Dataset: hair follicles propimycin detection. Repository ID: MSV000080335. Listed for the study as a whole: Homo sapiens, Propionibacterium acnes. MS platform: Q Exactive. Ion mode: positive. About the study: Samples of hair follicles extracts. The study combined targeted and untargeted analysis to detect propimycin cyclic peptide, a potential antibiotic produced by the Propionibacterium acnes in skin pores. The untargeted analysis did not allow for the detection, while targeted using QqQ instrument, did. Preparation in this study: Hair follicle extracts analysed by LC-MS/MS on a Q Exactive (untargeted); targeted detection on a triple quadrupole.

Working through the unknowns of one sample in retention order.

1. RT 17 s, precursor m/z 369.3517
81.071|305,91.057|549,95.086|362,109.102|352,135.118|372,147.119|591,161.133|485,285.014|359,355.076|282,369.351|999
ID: Ion formula C27H45+; adduct and structure open. This scan alone may not settle the call.

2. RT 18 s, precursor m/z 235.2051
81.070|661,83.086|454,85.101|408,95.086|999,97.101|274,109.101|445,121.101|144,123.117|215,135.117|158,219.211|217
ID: Ion formula probably C16H27O+.
Peaks:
81.070 = C6H9+
83.086 = C6H11+
85.101 = C6H13+
95.086 = C7H11+
97.101 = C7H13+
109.101 = C8H13+
121.101 = C9H13+
123.117 = C9H15+
135.117 = C10H15+

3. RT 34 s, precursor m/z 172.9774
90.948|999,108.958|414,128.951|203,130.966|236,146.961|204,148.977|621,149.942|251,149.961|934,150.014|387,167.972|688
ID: Reads as inorganic or metal-containing ion. This scan alone may not settle the call.

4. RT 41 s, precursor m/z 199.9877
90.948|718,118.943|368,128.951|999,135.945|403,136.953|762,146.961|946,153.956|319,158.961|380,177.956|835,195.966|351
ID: Reads as inorganic or metal-containing ion.

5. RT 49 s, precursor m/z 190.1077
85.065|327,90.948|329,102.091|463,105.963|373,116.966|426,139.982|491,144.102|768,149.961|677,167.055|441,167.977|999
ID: Ion formula C8H16NO4+; adduct and structure open. Some main peaks are unassigned, so the spectrum may be mixed.

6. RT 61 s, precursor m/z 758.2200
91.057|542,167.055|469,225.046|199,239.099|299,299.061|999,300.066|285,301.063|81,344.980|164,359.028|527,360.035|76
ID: Reads as siloxane background ion.

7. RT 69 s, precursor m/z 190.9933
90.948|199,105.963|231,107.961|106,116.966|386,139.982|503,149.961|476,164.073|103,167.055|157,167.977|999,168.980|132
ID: Reads as inorganic or metal-containing ion.

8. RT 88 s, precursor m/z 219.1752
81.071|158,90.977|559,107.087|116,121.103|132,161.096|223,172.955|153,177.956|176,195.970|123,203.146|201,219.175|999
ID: Ion formula probably C15H23O+.

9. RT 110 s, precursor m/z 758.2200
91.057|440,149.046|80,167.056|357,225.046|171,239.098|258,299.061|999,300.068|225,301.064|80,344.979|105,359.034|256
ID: Reads as siloxane background ion.

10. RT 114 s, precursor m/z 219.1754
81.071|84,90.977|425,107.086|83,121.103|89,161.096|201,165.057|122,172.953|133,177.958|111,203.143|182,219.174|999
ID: Ion formula probably C15H23O+.

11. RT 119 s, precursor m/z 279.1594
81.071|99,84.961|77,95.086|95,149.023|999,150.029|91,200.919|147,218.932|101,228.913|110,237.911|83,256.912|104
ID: Tentatively Dibutyl phthalate, CCCCOC(=O)c1ccccc1C(=O)OCCCC or a related isomer (C16H22O4, [M+H]+). Class: Benzene and substituted derivatives.
Peaks:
81.071 = C6H9+
95.086 = C7H11+
149.023 = C8H5O3+
Possible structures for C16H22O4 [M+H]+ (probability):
Dibutyl phthalate, CCCCOC(=O)c1ccccc1C(=O)OCCCC, p=0.67
Diisobutyl phthalate, CC(C)COC(=O)c1ccccc1C(=O)OCC(C)C, p=0.10
other, p=0.23

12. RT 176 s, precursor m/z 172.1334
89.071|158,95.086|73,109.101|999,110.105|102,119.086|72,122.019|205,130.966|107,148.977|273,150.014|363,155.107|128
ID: Likely formula C9H14O2 ([M+NH4]+, ion C9H18NO2+).

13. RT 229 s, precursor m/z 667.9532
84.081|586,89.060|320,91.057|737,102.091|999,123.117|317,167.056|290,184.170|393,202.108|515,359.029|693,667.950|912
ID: Fragments with one fitting formula: 123.117 C9H15+, 89.060 C4H9O2+, 84.081 C5H10N+. Commonly read as 89.060 (polyethylene glycol unit), 84.081 (lysine or pipecolate immonium), though other structures fit. No formula scored well. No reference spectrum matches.

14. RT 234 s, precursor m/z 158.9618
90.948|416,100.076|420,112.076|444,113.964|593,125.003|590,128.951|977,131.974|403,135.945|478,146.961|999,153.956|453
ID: Reads as inorganic or metal-containing ion.

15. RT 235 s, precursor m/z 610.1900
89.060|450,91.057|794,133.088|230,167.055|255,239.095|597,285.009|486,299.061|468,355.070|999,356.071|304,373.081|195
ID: Reads as siloxane background ion.

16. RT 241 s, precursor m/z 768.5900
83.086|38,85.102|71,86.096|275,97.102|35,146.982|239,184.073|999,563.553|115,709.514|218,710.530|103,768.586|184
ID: Mass differences fit C3H9N to 709.514. Fragments with one fitting formula: 86.096 C5H12N+, 85.102 C6H13+. No formula scored well. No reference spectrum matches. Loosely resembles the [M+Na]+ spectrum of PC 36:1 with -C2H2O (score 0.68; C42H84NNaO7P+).

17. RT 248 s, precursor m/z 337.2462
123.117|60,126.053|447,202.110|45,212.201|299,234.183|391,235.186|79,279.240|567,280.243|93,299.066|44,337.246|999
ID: Likely 2-[3-(decanoylamino)propyl-dimethylazaniumyl]acetate, CCCCCCCCCC(=O)NCCC[N+](C)(C)CC(=O)[O-] (C17H34N2O3, [M+Na]+).
Peaks:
123.117 = C9H15+
126.053 = C4H9NNaO2+
212.201 = C13H26NO+ from *CCCNC(=O)CCCCCCCCC
234.183 = C13H25NNaO+
279.240 = C15H32N2NaO+ from *[N+](C)(C)CCCNC(=O)CCCCCCCCC
337.246 = C17H34N2NaO3+ precursor
Possible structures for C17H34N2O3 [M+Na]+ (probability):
2-[3-(decanoylamino)propyl-dimethylazaniumyl]acetate, CCCCCCCCCC(=O)NCCC[N+](C)(C)CC(=O)[O-], p=0.71
other, p=0.29

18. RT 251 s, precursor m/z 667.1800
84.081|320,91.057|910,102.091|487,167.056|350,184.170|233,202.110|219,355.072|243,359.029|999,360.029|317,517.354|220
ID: Reads as siloxane background ion.

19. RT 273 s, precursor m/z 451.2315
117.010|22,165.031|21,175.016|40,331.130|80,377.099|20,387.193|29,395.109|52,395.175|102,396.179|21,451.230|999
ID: Ion formula probably C22H36NaO8+. This ion alone may not settle the call.

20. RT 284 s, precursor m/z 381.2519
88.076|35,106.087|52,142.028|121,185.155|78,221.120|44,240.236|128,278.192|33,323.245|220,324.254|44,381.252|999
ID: Fragments with one fitting formula: 106.087 C4H12NO2+, 88.076 C4H10NO+. No formula scored well. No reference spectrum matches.

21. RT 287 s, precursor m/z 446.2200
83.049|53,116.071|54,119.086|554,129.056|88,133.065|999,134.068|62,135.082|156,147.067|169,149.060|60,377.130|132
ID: Fragments with one fitting formula: 119.086 C9H11+, 116.071 C5H10NO2+. No formula scored well. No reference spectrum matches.

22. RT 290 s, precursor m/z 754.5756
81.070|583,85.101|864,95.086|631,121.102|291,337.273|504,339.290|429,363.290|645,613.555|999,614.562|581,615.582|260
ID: Ion formula probably C43H81NO7P+. Class: Glycerophospholipids.
Peaks:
81.070 = C6H9+
85.101 = C6H13+
95.086 = C7H11+
337.273 = C21H37O3+
339.290 = C21H39O3+
363.290 = C23H39O3+
613.555 = C41H73O3+
614.562 = C37H77NO3P+

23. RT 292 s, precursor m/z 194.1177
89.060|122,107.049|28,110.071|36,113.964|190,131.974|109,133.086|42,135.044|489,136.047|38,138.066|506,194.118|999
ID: Ion formula C11H16NO2+; adduct and structure open.

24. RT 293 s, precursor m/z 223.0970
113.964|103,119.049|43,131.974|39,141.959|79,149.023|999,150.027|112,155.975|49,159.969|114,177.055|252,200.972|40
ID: Likely Diethyl phthalate, CCOC(=O)c1ccccc1C(=O)OCC (C12H14O4, [M+H]+). Class: Benzene and substituted derivatives.
Peaks:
119.049 = C8H7O+
149.023 = C8H5O3+
177.055 = C10H9O3+
Possible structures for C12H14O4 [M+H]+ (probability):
Diethyl phthalate, CCOC(=O)c1ccccc1C(=O)OCC, p=0.90
other, p=0.10

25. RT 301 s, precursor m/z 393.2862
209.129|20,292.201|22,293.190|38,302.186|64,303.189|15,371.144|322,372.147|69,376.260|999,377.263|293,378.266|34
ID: [M+NH4]+ of C21H33N3O3; best candidate, uncertain: CC(C)(C)C(=O)Nc1cc(NC(=O)C(C)(C)C)cc(NC(=O)C(C)(C)C)c1. Class: Benzene and substituted derivatives.
Peaks:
376.260 = C21H34N3O3+
Possible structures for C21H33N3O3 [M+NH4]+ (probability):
CC(C)(C)C(=O)Nc1cc(NC(=O)C(C)(C)C)cc(NC(=O)C(C)(C)C)c1, p=0.64
N-[3,5-bis(2-methylbutanoylamino)phenyl]-2-methylbutanamide, CCC(C)C(=O)Nc1cc(NC(=O)C(C)CC)cc(NC(=O)C(C)CC)c1, p=0.05
other, p=0.31

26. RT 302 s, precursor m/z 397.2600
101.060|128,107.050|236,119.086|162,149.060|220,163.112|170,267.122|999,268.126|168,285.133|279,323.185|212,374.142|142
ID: [M+H]+ of C22H36O6; best candidate, uncertain: CC(C)(C)c1cc(CCC(=O)OCC(CO)(CO)CO)cc(C(C)(C)C)c1O.
Peaks:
101.060 = C5H9O2+
119.086 = C9H11+
149.060 = C9H9O2+
163.112 = C11H15O+
267.122 = C14H19O5+
285.133 = C14H21O6+
323.185 = C18H27O5+
Possible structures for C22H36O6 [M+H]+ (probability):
CC(C)(C)c1cc(CCC(=O)OCC(CO)(CO)CO)cc(C(C)(C)C)c1O, p=0.69
CC(C)(C)c1cc(CCC(=O)C(O)C(CO)(CO)CO)cc(C(C)(C)C)c1O, p=0.03
other, p=0.28

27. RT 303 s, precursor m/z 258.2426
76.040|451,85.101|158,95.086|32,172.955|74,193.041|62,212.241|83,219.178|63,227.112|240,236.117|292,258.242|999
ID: Likely formula C15H31NO2 ([M+H]+, ion C15H32NO2+).

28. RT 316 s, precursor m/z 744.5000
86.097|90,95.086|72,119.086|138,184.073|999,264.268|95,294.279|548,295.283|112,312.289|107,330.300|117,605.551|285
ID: Fragments with one fitting formula: 119.086 C9H11+, 95.086 C7H11+, 86.097 C5H12N+. No formula scored well. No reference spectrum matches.

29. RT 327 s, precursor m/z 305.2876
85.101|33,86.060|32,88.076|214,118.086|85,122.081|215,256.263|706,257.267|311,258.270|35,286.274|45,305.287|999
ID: Tentatively N,N-bis(2-hydroxyethyl)tridecan-1-amine oxide, CCCCCCCCCCCCC[N+]([O-])(CCO)CCO or a related isomer (C17H37NO3, [M+H]+). The selected precursor is its M+1 isotope peak.

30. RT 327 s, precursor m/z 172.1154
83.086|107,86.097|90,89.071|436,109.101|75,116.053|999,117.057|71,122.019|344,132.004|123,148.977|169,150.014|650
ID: Ion formula probably C9H18NS+.
